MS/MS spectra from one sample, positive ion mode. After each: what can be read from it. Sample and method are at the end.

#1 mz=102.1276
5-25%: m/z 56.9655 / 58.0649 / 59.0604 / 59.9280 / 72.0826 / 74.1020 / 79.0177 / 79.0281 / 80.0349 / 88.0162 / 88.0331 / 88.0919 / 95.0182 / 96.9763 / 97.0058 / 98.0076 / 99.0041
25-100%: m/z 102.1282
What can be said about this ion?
Ion C6H16N+, likely [M+H]+ of C6H15N; structure open. RT = 517 s

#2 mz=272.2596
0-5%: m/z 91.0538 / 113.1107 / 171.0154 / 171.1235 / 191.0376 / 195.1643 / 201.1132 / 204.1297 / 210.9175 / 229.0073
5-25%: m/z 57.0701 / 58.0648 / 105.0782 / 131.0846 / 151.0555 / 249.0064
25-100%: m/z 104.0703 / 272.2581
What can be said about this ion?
Ion C16H34NO2+, likely [M+H]+ of C16H33NO2; structure open. This scan alone may not settle the call. RT = 516 s.
Possible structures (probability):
  2-(Dodecyldimethylammonio)acetate, CCCCCCCCCCCC[N+](C)(C)CC(=O)[O-] as [M+H]+: 0.42
  Myristoyl Ethanolamide, CCCCCCCCCCCCCC(=O)NCCO as [M+H]+: 0.04
  Dodecyl methacrylate, C=C(C)C(=O)OCCCCCCCCCCCC as [M+NH4]+: 0.04
  something else: 0.50
Peak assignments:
  m/z 57.0701 C4H9+
  m/z 58.0648 C3H8N+
  m/z 91.0538 C7H7+
  m/z 104.0703 C4H10NO2+
  m/z 272.2581 precursor

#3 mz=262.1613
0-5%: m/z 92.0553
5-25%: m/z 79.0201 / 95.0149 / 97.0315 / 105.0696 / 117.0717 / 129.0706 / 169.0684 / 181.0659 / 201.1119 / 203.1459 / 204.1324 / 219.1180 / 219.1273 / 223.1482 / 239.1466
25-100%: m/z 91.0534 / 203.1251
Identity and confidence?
Fragments with one fitting formula: 129.0706 C10H9+, 105.0696 C8H9+, 91.0534 C7H7+. Often a marker: 91.0534 (benzyl or tropylium); isomers are possible. Formula: undetermined. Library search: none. RT = 519 s

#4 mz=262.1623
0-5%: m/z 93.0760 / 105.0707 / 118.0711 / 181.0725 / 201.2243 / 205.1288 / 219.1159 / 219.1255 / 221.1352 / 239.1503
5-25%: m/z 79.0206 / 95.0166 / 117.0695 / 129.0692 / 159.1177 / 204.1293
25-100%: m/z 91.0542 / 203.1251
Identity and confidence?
Fragments with one fitting formula: 159.1177 C12H15+, 129.0692 C10H9+, 117.0695 C9H9+, 91.0542 C7H7+. Often a marker: 91.0542 (benzyl or tropylium); isomers are possible. Formula: undetermined. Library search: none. RT = 519 s

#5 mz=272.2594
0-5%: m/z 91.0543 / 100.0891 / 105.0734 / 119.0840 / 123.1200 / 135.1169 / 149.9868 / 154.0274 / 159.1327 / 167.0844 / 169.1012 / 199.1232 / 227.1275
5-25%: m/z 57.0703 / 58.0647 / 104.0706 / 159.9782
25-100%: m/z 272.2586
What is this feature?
Ion C16H34NO2+, likely [M+H]+ of C16H33NO2; structure open. This scan alone may not settle the call. RT = 517 s.
Possible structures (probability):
  2-(Dodecyldimethylammonio)acetate, CCCCCCCCCCCC[N+](C)(C)CC(=O)[O-] as [M+H]+: 0.22
  Dodecyl methacrylate, C=C(C)C(=O)OCCCCCCCCCCCC as [M+NH4]+: 0.03
  dodecyl 2-(dimethylamino)acetate, CCCCCCCCCCCCOC(=O)CN(C)C as [M+H]+: 0.03
  something else: 0.72
Peak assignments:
  m/z 57.0703 C4H9+
  m/z 58.0647 C3H8N+
  m/z 91.0543 C7H7+
  m/z 104.0706 C4H10NO2+
  m/z 135.1169 C10H15+
  m/z 272.2586 precursor

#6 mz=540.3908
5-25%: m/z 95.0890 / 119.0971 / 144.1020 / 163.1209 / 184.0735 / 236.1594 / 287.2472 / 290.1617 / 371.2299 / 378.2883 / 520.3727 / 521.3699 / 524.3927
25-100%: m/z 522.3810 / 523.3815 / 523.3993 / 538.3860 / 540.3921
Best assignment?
Neutral losses: H2O to 522.3810. Fragments with one fitting formula: 144.1020 C7H14NO2+. Formula: undetermined. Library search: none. RT = 516 s

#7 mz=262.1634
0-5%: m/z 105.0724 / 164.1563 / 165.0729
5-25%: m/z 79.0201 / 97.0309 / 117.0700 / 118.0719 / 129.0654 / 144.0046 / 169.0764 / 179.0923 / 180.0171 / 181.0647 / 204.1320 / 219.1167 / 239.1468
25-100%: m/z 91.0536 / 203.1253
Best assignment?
Fragments with one fitting formula: 117.0700 C9H9+, 91.0536 C7H7+. Often a marker: 91.0536 (benzyl or tropylium); isomers are possible. Formula: undetermined. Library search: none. RT = 521 s

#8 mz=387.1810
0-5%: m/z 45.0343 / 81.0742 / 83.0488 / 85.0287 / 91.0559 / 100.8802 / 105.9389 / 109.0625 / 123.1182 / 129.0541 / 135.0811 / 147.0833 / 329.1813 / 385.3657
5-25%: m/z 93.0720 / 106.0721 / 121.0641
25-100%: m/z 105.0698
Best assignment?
Ion formula probably C22H27O6+. This scan alone may not settle the call. RT = 521 s.
Possible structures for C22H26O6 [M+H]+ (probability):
  Cc1ccc(C2OC3COC(c4ccc(C)cc4)OC3C(C(O)CO)O2)cc1: 0.27
  Cc1cccc(C2OC3COC(c4cccc(C)c4)OC3C(C(O)CO)O2)c1: 0.05
  something else: 0.68
Peak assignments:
  m/z 45.0343 C2H5O+
  m/z 105.0698 C8H9+
  m/z 121.0641 C8H9O+
  m/z 129.0541 C6H9O3+
  m/z 135.0811 C9H11O+

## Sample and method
Species: Dictyotales
Mass spectrometer: UHPLC-ESI-MS qTof
Preparation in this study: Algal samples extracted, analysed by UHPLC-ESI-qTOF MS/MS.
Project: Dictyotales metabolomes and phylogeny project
